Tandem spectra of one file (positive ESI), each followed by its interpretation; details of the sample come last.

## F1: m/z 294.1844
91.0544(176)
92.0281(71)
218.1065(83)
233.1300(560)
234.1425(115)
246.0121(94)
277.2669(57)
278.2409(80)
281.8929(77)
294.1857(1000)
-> Best ion formula, uncertain: C20H24NO+. Confidence 0.85. RT = 4.2 min

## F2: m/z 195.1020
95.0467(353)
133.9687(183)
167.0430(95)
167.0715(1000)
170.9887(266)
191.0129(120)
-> Likely formula C11H14O3 ([M+H]+, ion C11H15O3+). Confidence 0.71. RT = 5.2 min.
Ranked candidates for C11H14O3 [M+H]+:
- Ethyl 4-ethoxybenzoate, CCOC(=O)c1ccc(OCC)cc1 0.36
- none of these 0.64

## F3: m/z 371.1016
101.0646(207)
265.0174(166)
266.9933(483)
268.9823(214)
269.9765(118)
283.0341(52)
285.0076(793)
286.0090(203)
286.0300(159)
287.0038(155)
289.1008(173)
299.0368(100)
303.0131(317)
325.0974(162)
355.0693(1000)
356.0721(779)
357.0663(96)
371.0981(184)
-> Reads as siloxane background ion. Confidence 0.95. RT = 7.7 min

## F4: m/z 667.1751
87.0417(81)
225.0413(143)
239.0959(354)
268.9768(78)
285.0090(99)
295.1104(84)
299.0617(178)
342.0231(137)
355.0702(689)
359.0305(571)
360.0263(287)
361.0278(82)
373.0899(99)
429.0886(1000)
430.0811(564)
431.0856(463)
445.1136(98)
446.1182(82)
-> Reads as siloxane background ion. Confidence 0.95. RT = 8.7 min

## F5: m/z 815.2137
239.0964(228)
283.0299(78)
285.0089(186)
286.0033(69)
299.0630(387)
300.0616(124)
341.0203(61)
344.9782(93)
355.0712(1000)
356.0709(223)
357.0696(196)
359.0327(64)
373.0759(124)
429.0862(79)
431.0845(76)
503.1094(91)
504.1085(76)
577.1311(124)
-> Reads as siloxane background ion. Confidence 0.95. RT = 9.5 min

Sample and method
Source: Staphylococcus aureus
MS platform: maXis
Extract: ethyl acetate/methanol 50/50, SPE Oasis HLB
Material: bacterial isolate extract
Clinical group: atopic dermatitis
Title: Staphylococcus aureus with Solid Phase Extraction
Tags: metabolomics, LC-MS
